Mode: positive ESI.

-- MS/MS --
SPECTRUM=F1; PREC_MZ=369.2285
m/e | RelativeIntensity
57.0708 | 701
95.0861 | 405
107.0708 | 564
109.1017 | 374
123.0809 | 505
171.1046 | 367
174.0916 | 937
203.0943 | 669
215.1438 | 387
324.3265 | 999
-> By mass alone: 123.0809 C8H11O+, 109.1017 C8H13+, 107.0708 C4H11O3+, 95.0861 C7H11+, 57.0708 C4H9+. Eluted at 31.9 min.

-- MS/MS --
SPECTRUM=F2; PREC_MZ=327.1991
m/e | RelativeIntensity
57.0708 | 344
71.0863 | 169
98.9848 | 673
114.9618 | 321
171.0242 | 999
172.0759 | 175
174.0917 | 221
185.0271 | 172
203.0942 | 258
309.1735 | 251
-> Best ion formula, uncertain: C18H31O3S+. This ion alone may not settle the call. Eluted at 31.9 min.

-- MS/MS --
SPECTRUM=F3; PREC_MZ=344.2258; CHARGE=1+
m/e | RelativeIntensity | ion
57.0707 | 532 | C4H9+
83.0863 | 246 | C6H11+
88.0222 | 999 | C3H6NS+
95.0862 | 302 | C7H11+
105.0704 | 528 | C8H9+
109.1017 | 281 | C8H13+
113.0601 | 575 | C6H9O2+
116.0533 | 257 | C5H10NS+
240.2324 | 698 | C15H30NO+ loss of C3H4O2S
283.2627 | 257 | 
-> C18H34NO3S+; most likely C18H33NO3S as [M+H]+. No structure assigned. Estimated probability 0.77. Eluted at 31.9 min.

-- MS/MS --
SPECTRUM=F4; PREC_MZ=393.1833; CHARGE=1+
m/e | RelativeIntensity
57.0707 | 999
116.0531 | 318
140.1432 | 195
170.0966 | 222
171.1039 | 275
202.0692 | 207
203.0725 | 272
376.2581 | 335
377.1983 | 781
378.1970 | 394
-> By mass alone: 57.0707 C4H9+. Eluted at 31.9 min.

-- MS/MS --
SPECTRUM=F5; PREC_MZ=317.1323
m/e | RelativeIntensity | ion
111.0810 | 250 | C7H11O+
113.0602 | 329 | C6H9O2+
171.1045 | 261 | 
172.1160 | 213 | 
174.0916 | 217 | 
186.0918 | 395 | C12H12NO+ loss of C5H9NOS
203.0944 | 253 | C12H13NO2+•
206.1036 | 489 | 
236.0614 | 168 | 
317.1322 | 999 | C17H21N2O2S+ (precursor)
-> Best ion formula, uncertain: C17H21N2O2S+. This spectrum alone may not be enough to confirm it. Estimated probability 0.61. Eluted at 31.8 min.

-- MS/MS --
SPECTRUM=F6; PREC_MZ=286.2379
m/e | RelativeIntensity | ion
57.0708 | 999 | C4H9+
69.0707 | 162 | C5H9+
95.0862 | 163 | C7H11+ loss of C9H21NO3
100.0764 | 135 | C5H10NO+ loss of C11H22O2
109.1017 | 264 | C8H13+ loss of C8H19NO3
116.9578 | 207 | 
119.9941 | 441 | 
123.1173 | 228 | C9H15+ loss of C7H17NO3
156.1387 | 632 | C9H18NO+ loss of C7H14O2
251.2011 | 215 | C16H27O2+ loss of H2O + NH3
-> C16H32NO3+; most likely C16H31NO3 as [M+H]+. No structure assigned. Estimated probability 0.84. Eluted at 32.0 min.
Ranked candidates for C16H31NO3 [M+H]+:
Gly-C14:0, CCCCCCCCCCCCCC(=O)NCC(=O)O: 0.29
2-(octanoylamino)octanoic acid, CCCCCCCC(=O)NC(CCCCCC)C(=O)O: 0.04
not listed: 0.67

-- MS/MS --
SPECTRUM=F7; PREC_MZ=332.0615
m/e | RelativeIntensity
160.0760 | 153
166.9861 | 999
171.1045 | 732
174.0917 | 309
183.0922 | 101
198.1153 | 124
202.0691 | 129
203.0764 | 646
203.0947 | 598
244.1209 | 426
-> Not annotated. Eluted at 31.9 min.

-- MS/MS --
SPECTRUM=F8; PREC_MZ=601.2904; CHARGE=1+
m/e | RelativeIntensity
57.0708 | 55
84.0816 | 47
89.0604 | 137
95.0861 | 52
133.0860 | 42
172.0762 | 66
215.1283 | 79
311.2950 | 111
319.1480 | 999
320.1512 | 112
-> By mass alone: 95.0861 C7H11+, 89.0604 C4H9O2+, 57.0708 C4H9+. Eluted at 31.9 min.

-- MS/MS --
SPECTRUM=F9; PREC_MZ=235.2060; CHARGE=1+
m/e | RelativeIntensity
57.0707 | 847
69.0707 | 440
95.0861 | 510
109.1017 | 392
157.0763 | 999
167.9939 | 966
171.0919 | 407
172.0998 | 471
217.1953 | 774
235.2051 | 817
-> Mass differences fit H2O to 217.1953. By mass alone: 109.1017 C8H13+, 95.0861 C7H11+, 69.0707 C5H9+, 57.0707 C4H9+. Eluted at 31.9 min.

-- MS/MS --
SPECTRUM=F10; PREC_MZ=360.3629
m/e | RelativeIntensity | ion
57.0708 | 110 | C4H9+
69.0707 | 116 | C5H9+
91.0549 | 234 | C7H7+
95.0862 | 134 | C7H11+
109.1017 | 175 | C8H13+
123.1173 | 101 | C9H15+
268.3003 | 202 | C18H38N+ loss of C7H8
304.1528 | 134 | 
347.0980 | 116 | 
360.3632 | 999 | C25H46N+ (precursor)
-> Best ion formula, uncertain: C25H46N+. Estimated probability 0.85. Eluted at 32.0 min.

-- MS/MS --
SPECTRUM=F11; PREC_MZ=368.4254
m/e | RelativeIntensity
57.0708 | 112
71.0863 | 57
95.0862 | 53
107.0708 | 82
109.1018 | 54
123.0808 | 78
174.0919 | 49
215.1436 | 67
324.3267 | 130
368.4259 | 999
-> By mass alone: 123.0808 C8H11O+, 109.1018 C8H13+, 107.0708 C4H11O3+, 95.0862 C7H11+, 71.0863 C5H11+, 57.0708 C4H9+. Eluted at 31.9 min.

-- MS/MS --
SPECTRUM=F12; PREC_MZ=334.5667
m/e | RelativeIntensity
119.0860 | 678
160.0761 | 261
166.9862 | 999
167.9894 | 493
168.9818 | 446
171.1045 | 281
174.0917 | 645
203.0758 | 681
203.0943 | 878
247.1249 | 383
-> By mass alone: 119.0860 C9H11+. Eluted at 31.9 min.

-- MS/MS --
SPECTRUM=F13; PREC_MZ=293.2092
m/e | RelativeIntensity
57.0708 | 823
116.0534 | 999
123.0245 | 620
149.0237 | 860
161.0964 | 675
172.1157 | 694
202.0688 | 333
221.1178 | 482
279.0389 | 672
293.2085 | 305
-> The ion is C16H30NaO3+. This ion alone may not settle the call. Much of the strong signal is not assigned to this ion. Eluted at 32.0 min.

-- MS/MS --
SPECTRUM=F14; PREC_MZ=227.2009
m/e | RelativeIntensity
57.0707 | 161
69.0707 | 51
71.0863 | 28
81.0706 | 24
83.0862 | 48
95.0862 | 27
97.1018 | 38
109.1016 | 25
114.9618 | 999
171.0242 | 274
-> Best ion formula, uncertain: C14H27O2+. Much of the strong signal is not assigned to this ion. Eluted at 31.9 min.

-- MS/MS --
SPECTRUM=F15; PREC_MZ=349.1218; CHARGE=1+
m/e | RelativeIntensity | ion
57.0708 | 224 | C4H9+
70.0659 | 416 | C4H8N+
149.0234 | 151 | C8H5O3+
170.0967 | 321 | 
171.1045 | 164 | 
172.0761 | 496 | C11H10NO+ loss of C6H11NO3S
174.0917 | 999 | 
202.0865 | 233 | C12H12NO2+ loss of C5H9NO2S
234.0587 | 348 | C12H12NO2S+ loss of C5H9NO2
303.1163 | 156 | 
-> [M+H]+ of C17H20N2O4S; best candidate, uncertain: CN(C)c1cccc2c(S(=O)(=O)N3CCCC3C(=O)O)cccc12. Estimated probability 0.55. Eluted at 31.9 min.
Ranked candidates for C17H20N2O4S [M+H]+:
CN(C)c1cccc2c(S(=O)(=O)N3CCCC3C(=O)O)cccc12: 0.55
not listed: 0.45

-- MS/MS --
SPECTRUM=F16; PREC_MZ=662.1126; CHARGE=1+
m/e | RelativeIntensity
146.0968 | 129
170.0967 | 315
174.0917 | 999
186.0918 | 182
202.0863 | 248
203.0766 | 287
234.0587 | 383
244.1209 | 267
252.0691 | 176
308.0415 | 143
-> By mass alone: 146.0968 C10H12N+. Eluted at 31.9 min.

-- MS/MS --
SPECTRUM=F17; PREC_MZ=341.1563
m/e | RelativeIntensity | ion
57.0708 | 516 | C4H9+
59.0612 | 156 | 
71.0863 | 341 | C5H11+
85.1019 | 188 | C6H13+
90.0953 | 135 | 
91.0548 | 330 | C7H7+
171.0243 | 289 | 
174.0916 | 179 | 
185.0270 | 140 | 
341.1572 | 999 | C15H26NaO7+ (precursor)
-> Best ion formula, uncertain: C15H26NaO7+. This spectrum alone may not be enough to confirm it. Estimated probability 0.54. Eluted at 31.9 min.

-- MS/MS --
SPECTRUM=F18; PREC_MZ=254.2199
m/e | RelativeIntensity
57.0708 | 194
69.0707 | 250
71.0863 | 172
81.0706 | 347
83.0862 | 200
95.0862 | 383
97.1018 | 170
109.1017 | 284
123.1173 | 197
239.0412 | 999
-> By mass alone: 71.0863 C5H11+, 57.0708 C4H9+. Eluted at 32.0 min.

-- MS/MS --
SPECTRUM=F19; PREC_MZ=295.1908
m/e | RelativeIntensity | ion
57.0707 | 999 | C4H9+
83.0862 | 365 | C6H11+
161.0964 | 804 | C11H13O+ loss of C6H14O3
179.1069 | 353 | C11H15O2+ loss of C6H12O2
193.1227 | 652 | C12H17O2+ loss of C5H10O2
203.1077 | 328 | 
221.1176 | 903 | C13H17O3+ loss of C4H10O
225.0972 | 734 | 
267.1960 | 355 | C16H27O3+ loss of CO
279.1811 | 884 | 
-> C17H27O4+; most likely C17H26O4 as [M+H]+. No structure assigned. Estimated probability 0.83. Eluted at 31.9 min.
Ranked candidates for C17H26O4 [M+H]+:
CC(C)(C)C1=CC(O)(CCC(=O)O)C=C(C(C)(C)C)C1=O: 0.08
CC(C)COC(=O)C1C2C=CC(C2)C1C(=O)OCC(C)C: 0.04
not listed: 0.88

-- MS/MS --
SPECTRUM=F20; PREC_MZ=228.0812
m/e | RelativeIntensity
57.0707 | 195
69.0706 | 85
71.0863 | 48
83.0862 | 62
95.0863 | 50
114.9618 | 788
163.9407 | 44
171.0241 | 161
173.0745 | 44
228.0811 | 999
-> By mass alone: 95.0863 C7H11+, 83.0862 C6H11+, 71.0863 C5H11+, 69.0706 C5H9+, 57.0707 C4H9+. Eluted at 31.9 min.

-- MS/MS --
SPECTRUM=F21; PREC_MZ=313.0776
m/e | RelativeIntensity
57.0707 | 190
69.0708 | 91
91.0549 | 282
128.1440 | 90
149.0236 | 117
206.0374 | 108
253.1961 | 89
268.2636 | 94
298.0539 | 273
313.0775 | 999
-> By mass alone: 91.0549 C7H7+, 69.0708 C5H9+, 57.0707 C4H9+. Possible markers: 91.0549 (benzyl or tropylium). Eluted at 31.9 min.

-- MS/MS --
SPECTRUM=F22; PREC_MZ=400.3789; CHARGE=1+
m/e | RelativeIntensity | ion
57.0707 | 133 | C4H9+
71.0863 | 52 | C5H11+
89.0603 | 62 | 
109.1017 | 45 | C8H13+
174.0914 | 68 | 
296.2948 | 58 | 
311.2947 | 999 | C20H39O2+ loss of C4H11NO
312.2982 | 181 | 
343.1576 | 48 | 
400.3794 | 52 | C24H50NO3+ (precursor)
-> Best ion formula, uncertain: C24H50NO3+. Estimated probability 0.59. Eluted at 31.9 min.

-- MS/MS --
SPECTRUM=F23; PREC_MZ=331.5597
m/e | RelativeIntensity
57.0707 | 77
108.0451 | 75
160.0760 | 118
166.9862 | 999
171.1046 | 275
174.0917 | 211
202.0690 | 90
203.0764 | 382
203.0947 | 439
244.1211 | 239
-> By mass alone: 108.0451 C6H6NO+, 57.0707 C4H9+. Eluted at 31.8 min.

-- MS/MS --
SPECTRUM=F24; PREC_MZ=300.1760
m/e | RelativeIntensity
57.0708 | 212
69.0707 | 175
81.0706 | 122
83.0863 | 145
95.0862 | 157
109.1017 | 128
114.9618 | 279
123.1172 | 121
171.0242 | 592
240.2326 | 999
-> By mass alone: 123.1172 C9H15+, 109.1017 C8H13+, 95.0862 C7H11+, 83.0863 C6H11+, 81.0706 C6H9+, 69.0707 C5H9+, 57.0708 C4H9+. Eluted at 31.9 min.

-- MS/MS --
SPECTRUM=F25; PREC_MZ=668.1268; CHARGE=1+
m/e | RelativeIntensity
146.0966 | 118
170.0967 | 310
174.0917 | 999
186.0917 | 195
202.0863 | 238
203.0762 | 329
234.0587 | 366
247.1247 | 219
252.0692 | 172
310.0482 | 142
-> By mass alone: 146.0966 C10H12N+. Eluted at 31.9 min.

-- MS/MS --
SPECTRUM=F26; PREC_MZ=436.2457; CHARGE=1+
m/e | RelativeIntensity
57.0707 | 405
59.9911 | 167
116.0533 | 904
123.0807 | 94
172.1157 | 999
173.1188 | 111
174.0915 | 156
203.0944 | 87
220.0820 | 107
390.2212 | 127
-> By mass alone: 57.0707 C4H9+. Eluted at 31.9 min.

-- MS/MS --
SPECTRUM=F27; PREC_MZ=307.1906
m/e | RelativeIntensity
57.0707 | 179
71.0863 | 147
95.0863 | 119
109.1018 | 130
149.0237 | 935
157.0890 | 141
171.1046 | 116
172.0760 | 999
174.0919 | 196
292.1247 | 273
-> By mass alone: 109.1018 C8H13+, 95.0863 C7H11+, 71.0863 C5H11+, 57.0707 C4H9+. Eluted at 31.9 min.

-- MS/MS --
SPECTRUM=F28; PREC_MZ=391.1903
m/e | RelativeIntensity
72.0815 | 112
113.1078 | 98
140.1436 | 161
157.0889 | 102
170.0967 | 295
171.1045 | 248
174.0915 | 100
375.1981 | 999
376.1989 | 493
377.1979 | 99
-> By mass alone: 140.1436 C9H18N+, 113.1078 C6H13N2+, 72.0815 C4H10N+. Eluted at 31.8 min.

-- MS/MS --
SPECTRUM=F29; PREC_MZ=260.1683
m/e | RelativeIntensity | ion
57.0707 | 312 | C4H9+
69.0707 | 107 | C5H9+ loss of C8H17NO2S
95.0861 | 99 | C7H11+ loss of C6H15NO2S
116.0533 | 580 | C5H10NS+ loss of C8H16O2
123.1172 | 112 | C9H15+ loss of C4H11NO2S
171.0142 | 420 | 
172.1157 | 999 | C9H18NS+ loss of C4H8O2
190.1263 | 234 | C9H20NOS+ loss of C4H6O
225.0978 | 104 | 
260.1679 | 675 | C13H26NO2S+ (precursor)
-> Best ion formula, uncertain: C13H26NO2S+. Estimated probability 0.57. Eluted at 31.9 min.

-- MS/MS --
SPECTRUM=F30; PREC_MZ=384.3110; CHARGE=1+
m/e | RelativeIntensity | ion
57.0707 | 524 | C4H9+
69.0707 | 356 | C5H9+
95.0863 | 327 | C7H11+
109.1017 | 595 | C8H13+
137.0965 | 354 | C9H13O+
171.1045 | 350 | 
174.0917 | 733 | 
203.0944 | 845 | 
303.2683 | 437 | 
331.2635 | 999 | C22H35O2+ loss of 2 H2O + NH3
-> Best ion formula, uncertain: C22H42NO4+. Estimated probability 0.57. Eluted at 31.9 min.

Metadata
Source given for the study: environmental samples
Method: amino acid targeted analysis
Material: fracking fluid
Data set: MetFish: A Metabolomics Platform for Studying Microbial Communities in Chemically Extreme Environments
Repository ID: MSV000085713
